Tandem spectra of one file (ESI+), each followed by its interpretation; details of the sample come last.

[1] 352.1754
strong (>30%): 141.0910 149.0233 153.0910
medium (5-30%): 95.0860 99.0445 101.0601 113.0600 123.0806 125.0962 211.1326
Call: Ion formula probably C18H26NO6+. Confidence 0.83. Elutes at 3.4 min.
Peak formulas, by exact mass: m/z 211.1326 C12H19O3+ | m/z 153.0910 C9H13O2+ | m/z 141.0910 C8H13O2+ | m/z 113.0600 C6H9O2+ | m/z 101.0601 C5H9O2+ | m/z 99.0445 C5H7O2+ | m/z 95.0860 C7H11+

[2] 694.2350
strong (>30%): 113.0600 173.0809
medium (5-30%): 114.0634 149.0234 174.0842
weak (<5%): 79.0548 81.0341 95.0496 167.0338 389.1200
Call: Ion formula probably C32H40NO16+. Confidence 0.84. Elutes at 3.4 min.
Peak formulas, by exact mass: m/z 173.0809 C8H13O4+ | m/z 113.0600 C6H9O2+ | m/z 95.0496 C6H7O+ | m/z 81.0341 C5H5O+

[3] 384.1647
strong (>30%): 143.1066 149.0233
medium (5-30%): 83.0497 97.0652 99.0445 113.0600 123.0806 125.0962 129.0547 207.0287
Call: Ion formula probably C18H26NO8+. Confidence 0.63. Elutes at 3.4 min.
Peak formulas, by exact mass: m/z 207.0287 C10H7O5+ | m/z 143.1066 C8H15O2+ | m/z 129.0547 C6H9O3+ | m/z 113.0600 C6H9O2+ | m/z 99.0445 C5H7O2+ | m/z 97.0652 C6H9O+ | m/z 83.0497 C5H7O+

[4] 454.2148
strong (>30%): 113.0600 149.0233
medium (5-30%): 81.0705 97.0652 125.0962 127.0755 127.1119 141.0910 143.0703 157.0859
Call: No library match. No formula scored well. Low-mass fragments fit 157.0859 C8H13O3+, 143.0703 C7H11O3+, 141.0910 C8H13O2+, 127.1119 C8H15O+, 127.0755 C7H11O2+, 113.0600 C6H9O2+, 97.0652 C6H9O+, 81.0705 C6H9+. Elutes at 3.4 min.

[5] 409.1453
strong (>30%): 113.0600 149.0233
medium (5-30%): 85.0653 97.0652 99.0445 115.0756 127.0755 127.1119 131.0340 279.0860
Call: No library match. Tentative formulas, best first: C15H25N2O11+ (100% of fragment height). If right, neutral C15H24N2O11, [M+H]+. If C15H25N2O11+: assigned ions: 279.0860 C14H15O6+, 131.0340 C5H7O4+, 127.1119 C8H15O+, 127.0755 C7H11O2+, 115.0756 C6H11O2+, 113.0600 C6H9O2+, 99.0445 C5H7O2+, 97.0652 C6H9O+, 85.0653 C5H9O+. Elutes at 3.4 min.

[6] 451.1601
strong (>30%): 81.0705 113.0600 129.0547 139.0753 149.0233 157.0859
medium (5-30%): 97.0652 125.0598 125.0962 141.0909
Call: Ion formula probably C22H27O10+. Confidence 0.82. Elutes at 3.4 min.
Peak formulas, by exact mass: m/z 157.0859 C8H13O3+ | m/z 141.0909 C8H13O2+ | m/z 139.0753 C8H11O2+ | m/z 129.0547 C6H9O3+ | m/z 125.0598 C7H9O2+ | m/z 113.0600 C6H9O2+ | m/z 97.0652 C6H9O+ | m/z 81.0705 C6H9+

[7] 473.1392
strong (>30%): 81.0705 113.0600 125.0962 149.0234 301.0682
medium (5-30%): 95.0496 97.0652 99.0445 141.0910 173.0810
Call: Ion formula probably C22H26NaO10+. This ion alone may not settle the call. Confidence 0.65. Elutes at 3.5 min.
Peak formulas, by exact mass: m/z 301.0682 C14H14NaO6+ | m/z 173.0810 C8H13O4+ | m/z 141.0910 C8H13O2+ | m/z 113.0600 C6H9O2+ | m/z 99.0445 C5H7O2+ | m/z 97.0652 C6H9O+ | m/z 95.0496 C6H7O+ | m/z 81.0705 C6H9+

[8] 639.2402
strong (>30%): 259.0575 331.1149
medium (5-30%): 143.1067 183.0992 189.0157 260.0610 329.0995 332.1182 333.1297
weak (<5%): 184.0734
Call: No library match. Tentative formulas, best first: C32H40NaO12+ (97% of fragment height). Low-mass fragments fit 143.1067 C8H15O2+. Elutes at 3.5 min.

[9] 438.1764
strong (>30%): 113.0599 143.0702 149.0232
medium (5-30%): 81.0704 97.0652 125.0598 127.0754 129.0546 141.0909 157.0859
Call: Ion formula probably C21H28NO9+. Confidence 0.60. Elutes at 3.5 min.
Peak formulas, by exact mass: m/z 157.0859 C8H13O3+ | m/z 143.0702 C7H11O3+ | m/z 141.0909 C8H13O2+ | m/z 129.0546 C6H9O3+ | m/z 127.0754 C7H11O2+ | m/z 125.0598 C7H9O2+ | m/z 113.0599 C6H9O2+ | m/z 97.0652 C6H9O+ | m/z 81.0704 C6H9+

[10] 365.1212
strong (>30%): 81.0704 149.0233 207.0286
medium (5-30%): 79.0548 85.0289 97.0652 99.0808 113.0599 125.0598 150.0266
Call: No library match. Tentative formulas, best first: C18H21O8+ (92% of fragment height); C16H22NaO8+ (92% of fragment height). Low-mass fragments fit 125.0598 C7H9O2+, 113.0599 C6H9O2+, 99.0808 C6H11O+, 97.0652 C6H9O+, 85.0289 C4H5O2+, 81.0704 C6H9+, 79.0548 C6H7+. Elutes at 3.5 min.

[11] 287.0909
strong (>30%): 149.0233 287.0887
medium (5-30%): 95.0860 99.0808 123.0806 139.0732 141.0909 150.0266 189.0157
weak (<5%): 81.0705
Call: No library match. Tentative formulas, best first: C16H15O5+ (72% of fragment height). If right, neutral C16H14O5, [M+H]+. Low-mass fragments fit 99.0808 C6H11O+, 95.0860 C7H11+. Elutes at 3.5 min.

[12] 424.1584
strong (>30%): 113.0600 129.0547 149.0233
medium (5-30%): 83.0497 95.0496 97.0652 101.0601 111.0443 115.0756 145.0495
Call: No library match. Tentative formulas, best first: C20H26NO9+ (100% of fragment height). Low-mass fragments fit 129.0547 C6H9O3+, 115.0756 C6H11O2+, 113.0600 C6H9O2+, 111.0443 C6H7O2+, 101.0601 C5H9O2+, 97.0652 C6H9O+, 95.0496 C6H7O+, 83.0497 C5H7O+. Elutes at 3.5 min.

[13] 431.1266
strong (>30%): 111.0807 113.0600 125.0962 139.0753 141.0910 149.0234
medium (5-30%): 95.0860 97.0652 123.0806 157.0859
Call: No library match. Tentative formulas, best first: C29H19O4+ (100% of fragment height); C21H23N2O6S+ (100% of fragment height). Low-mass fragments fit 157.0859 C8H13O3+, 141.0910 C8H13O2+, 113.0600 C6H9O2+, 111.0807 C7H11O+, 97.0652 C6H9O+, 95.0860 C7H11+. Elutes at 3.5 min.

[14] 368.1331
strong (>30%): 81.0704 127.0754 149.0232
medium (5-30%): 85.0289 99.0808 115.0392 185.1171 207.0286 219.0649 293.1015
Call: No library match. Tentative formulas, best first: C17H22NO8+ (91% of fragment height). If right, neutral C17H18O8, [M+NH4]+. If C17H22NO8+: fragment formulas: 293.1015 C15H17O6+, 219.0649 C12H11O4+, 207.0286 C10H7O5+, 185.1171 C10H17O3+, 127.0754 C7H11O2+, 115.0392 C5H7O3+, 99.0808 C6H11O+, 85.0289 C4H5O2+, 81.0704 C6H9+. Mass differences fit C2H5NO2 to 293.1015. Elutes at 3.5 min.

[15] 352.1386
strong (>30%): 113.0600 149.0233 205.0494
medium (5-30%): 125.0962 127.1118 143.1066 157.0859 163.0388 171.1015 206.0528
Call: Ion formula probably C17H22NO7+. Confidence 0.84. Elutes at 3.5 min.
Peak formulas, by exact mass: m/z 205.0494 C11H9O4+ | m/z 171.1015 C9H15O3+ | m/z 163.0388 C9H7O3+ | m/z 157.0859 C8H13O3+ | m/z 143.1066 C8H15O2+ | m/z 127.1118 C8H15O+ | m/z 113.0600 C6H9O2+

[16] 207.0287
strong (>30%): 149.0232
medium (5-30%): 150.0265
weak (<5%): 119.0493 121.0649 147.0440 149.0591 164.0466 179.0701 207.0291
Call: Ion formula probably C10H7O5+. May be an in-source fragment. Confidence 0.81. Elutes at 3.5 min.

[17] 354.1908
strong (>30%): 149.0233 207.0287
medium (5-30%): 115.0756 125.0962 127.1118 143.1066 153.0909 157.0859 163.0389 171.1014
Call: [M+NH4]+ of C18H24O6; a weak lead is Butylphthalyl butylglycolate, CCCCOC(=O)COC(=O)c1ccccc1C(=O)OCCCC or something close to it. Class: Benzene and substituted derivatives. Confidence 0.58. Elutes at 3.5 min.
Peak formulas, by exact mass: m/z 171.1014 C9H15O3+ | m/z 163.0389 C9H7O3+ | m/z 157.0859 C8H13O3+ | m/z 153.0909 C9H13O2+ | m/z 143.1066 C8H15O2+ | m/z 127.1118 C8H15O+ | m/z 115.0756 C6H11O2+
Ranked candidates for C18H24O6 [M+NH4]+: Butylphthalyl butylglycolate, CCCCOC(=O)COC(=O)c1ccccc1C(=O)OCCCC, p=0.21 | other, p=0.79

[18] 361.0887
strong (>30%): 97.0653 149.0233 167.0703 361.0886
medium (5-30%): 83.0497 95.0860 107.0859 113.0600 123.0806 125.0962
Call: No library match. Tentative formulas, best first: C22H17O3S+ (100% of fragment height); C16H18NaO8+ (100% of fragment height); C13H17N2O10+ (96% of fragment height). If C22H17O3S+: fragments: 113.0600 C6H9O2+, 97.0653 C6H9O+, 83.0497 C5H7O+. Elutes at 3.5 min.

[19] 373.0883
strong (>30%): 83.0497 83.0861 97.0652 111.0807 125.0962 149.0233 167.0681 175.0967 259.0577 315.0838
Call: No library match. Tentative formulas, best first: C17H18NaO8+ (96% of fragment height). Low-mass fragments fit 111.0807 C7H11O+, 97.0652 C6H9O+, 83.0861 C6H11+, 83.0497 C5H7O+. Elutes at 3.5 min.

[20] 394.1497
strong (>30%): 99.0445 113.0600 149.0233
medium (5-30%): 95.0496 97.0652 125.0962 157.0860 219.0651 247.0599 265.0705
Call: Ion formula probably C19H24NO8+. Confidence 0.63. Elutes at 3.5 min.
Peak formulas, by exact mass: m/z 265.0705 C13H13O6+ | m/z 247.0599 C13H11O5+ | m/z 219.0651 C12H11O4+ | m/z 157.0860 C8H13O3+ | m/z 113.0600 C6H9O2+ | m/z 99.0445 C5H7O2+ | m/z 97.0652 C6H9O+ | m/z 95.0496 C6H7O+

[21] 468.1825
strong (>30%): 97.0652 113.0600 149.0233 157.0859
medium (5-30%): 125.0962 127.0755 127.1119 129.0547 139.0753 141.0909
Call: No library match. No formula scored well. Low-mass fragments fit 157.0859 C8H13O3+, 141.0909 C8H13O2+, 129.0547 C6H9O3+, 127.1119 C8H15O+, 127.0755 C7H11O2+, 113.0600 C6H9O2+, 97.0652 C6H9O+. Elutes at 3.5 min.

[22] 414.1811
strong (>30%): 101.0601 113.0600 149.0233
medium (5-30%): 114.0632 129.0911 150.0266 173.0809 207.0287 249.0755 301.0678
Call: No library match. Tentative formulas, best first: C16H34NO7P2+ (88% of fragment height). Low-mass fragments fit 129.0911 C7H13O2+, 113.0600 C6H9O2+, 101.0601 C5H9O2+. Elutes at 3.5 min.

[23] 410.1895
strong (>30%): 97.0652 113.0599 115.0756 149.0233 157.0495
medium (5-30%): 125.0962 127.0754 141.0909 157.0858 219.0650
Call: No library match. Tentative formulas, best first: C17H29N3NaO7+ (100% of fragment height). Low-mass fragments fit 157.0858 C8H13O3+, 141.0909 C8H13O2+, 127.0754 C7H11O2+, 115.0756 C6H11O2+, 113.0599 C6H9O2+, 97.0652 C6H9O+. Elutes at 3.6 min.

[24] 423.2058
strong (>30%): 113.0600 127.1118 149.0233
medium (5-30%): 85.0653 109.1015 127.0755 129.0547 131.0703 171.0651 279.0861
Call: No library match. Tentative formulas, best first: C20H31N4O4S+ (91% of fragment height). Low-mass fragments fit 131.0703 C6H11O3+, 129.0547 C6H9O3+, 127.1118 C8H15O+, 127.0755 C7H11O2+, 113.0600 C6H9O2+, 109.1015 C8H13+, 85.0653 C5H9O+. Elutes at 3.6 min.

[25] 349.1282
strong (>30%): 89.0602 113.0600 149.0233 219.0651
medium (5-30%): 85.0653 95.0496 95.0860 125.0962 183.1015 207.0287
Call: Ion formula probably C18H21O7+. This ion alone may not settle the call. Confidence 0.77. Elutes at 3.6 min.
Peak formulas, by exact mass: m/z 219.0651 C12H11O4+ | m/z 207.0287 C10H7O5+ | m/z 183.1015 C10H15O3+ | m/z 113.0600 C6H9O2+ | m/z 95.0860 C7H11+ | m/z 95.0496 C6H7O+ | m/z 89.0602 C4H9O2+ | m/z 85.0653 C5H9O+

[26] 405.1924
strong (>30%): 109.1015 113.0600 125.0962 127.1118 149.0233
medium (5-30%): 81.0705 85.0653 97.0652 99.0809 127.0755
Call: Ion formula probably C22H29O7+. Confidence 0.65. Elutes at 3.6 min.
Peak formulas, by exact mass: m/z 127.1118 C8H15O+ | m/z 127.0755 C7H11O2+ | m/z 113.0600 C6H9O2+ | m/z 109.1015 C8H13+ | m/z 99.0809 C6H11O+ | m/z 97.0652 C6H9O+ | m/z 85.0653 C5H9O+ | m/z 81.0705 C6H9+

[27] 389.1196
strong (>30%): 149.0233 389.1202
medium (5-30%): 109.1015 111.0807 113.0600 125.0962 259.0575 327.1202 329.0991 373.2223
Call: Ion formula probably C18H22NaO8+. This ion alone may not settle the call. Confidence 0.70. Elutes at 3.6 min.
Peak formulas, by exact mass: m/z 389.1202 C18H22NaO8+ (precursor) | m/z 329.0991 C16H18NaO6+ (C2H4O2 lost) | m/z 327.1202 C17H20NaO5+ (CH2O3 lost) | m/z 259.0575 C12H12NaO5+ | m/z 113.0600 C6H9O2+ | m/z 111.0807 C7H11O+ | m/z 109.1015 C8H13+

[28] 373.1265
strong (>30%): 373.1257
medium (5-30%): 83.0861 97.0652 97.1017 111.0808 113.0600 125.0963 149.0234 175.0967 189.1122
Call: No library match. Tentative formulas, best first: C18H22NaO7+ (96% of fragment height). Low-mass fragments fit 113.0600 C6H9O2+, 111.0808 C7H11O+, 97.1017 C7H13+, 97.0652 C6H9O+, 83.0861 C6H11+. Elutes at 3.6 min.

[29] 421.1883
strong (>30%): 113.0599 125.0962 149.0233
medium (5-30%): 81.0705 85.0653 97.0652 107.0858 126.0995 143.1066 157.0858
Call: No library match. Tentative formulas, best first: C21H30N2O5P+ (95% of fragment height). Low-mass fragments fit 157.0858 C8H13O3+, 143.1066 C8H15O2+, 113.0599 C6H9O2+, 107.0858 C8H11+, 97.0652 C6H9O+, 85.0653 C5H9O+, 81.0705 C6H9+. Elutes at 3.6 min.

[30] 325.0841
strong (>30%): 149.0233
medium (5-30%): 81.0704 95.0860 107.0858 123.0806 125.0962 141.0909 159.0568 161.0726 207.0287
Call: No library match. Tentative formulas, best first: C15H18O6P+ (91% of fragment height). Low-mass fragments fit 141.0909 C8H13O2+, 107.0858 C8H11+, 95.0860 C7H11+, 81.0704 C6H9+. Elutes at 3.6 min.

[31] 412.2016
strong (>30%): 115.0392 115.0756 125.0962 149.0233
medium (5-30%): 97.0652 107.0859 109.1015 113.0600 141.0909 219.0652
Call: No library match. No formula scored well. Low-mass fragments fit 141.0909 C8H13O2+, 115.0756 C6H11O2+, 115.0392 C5H7O3+, 113.0600 C6H9O2+, 109.1015 C8H13+, 107.0859 C8H11+, 97.0652 C6H9O+. Elutes at 3.7 min.

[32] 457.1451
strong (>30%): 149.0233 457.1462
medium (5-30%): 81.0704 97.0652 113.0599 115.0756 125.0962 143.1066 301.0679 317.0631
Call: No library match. Tentative formulas, best first: C19H25N2O11+ (96% of fragment height). If right, neutral C19H24N2O11, [M+H]+. If C19H25N2O11+: main product ions: 317.0631 C11H13N2O9+, 301.0679 C11H13N2O8+, 143.1066 C8H15O2+, 115.0756 C6H11O2+, 113.0599 C6H9O2+, 97.0652 C6H9O+, 81.0704 C6H9+. Elutes at 3.7 min.

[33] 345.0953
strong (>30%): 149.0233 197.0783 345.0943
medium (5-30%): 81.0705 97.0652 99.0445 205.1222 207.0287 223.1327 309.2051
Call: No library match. No formula scored well. Low-mass fragments fit 99.0445 C5H7O2+, 97.0652 C6H9O+, 81.0705 C6H9+. Elutes at 3.7 min.

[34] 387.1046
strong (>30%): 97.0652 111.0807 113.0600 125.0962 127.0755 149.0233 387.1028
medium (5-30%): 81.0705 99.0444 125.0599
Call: Ion formula probably C18H20NaO8+. Confidence 0.60. Elutes at 3.7 min.
Peak formulas, by exact mass: m/z 387.1028 C18H20NaO8+ (precursor) | m/z 127.0755 C7H11O2+ | m/z 125.0599 C7H9O2+ | m/z 113.0600 C6H9O2+ | m/z 111.0807 C7H11O+ | m/z 99.0444 C5H7O2+ | m/z 97.0652 C6H9O+ | m/z 81.0705 C6H9+

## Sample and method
Species named by the depositors: Bike
Instrument: Q Exactive
Preparation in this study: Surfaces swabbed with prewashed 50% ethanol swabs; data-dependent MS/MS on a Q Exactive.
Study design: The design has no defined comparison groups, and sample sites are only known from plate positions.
Extract: 50% ethanol swab
Material: swab of bike, helmet or lock surface
Setting: bike and helmet surfaces
Project: Wide MS Course Human Habitat Group 1
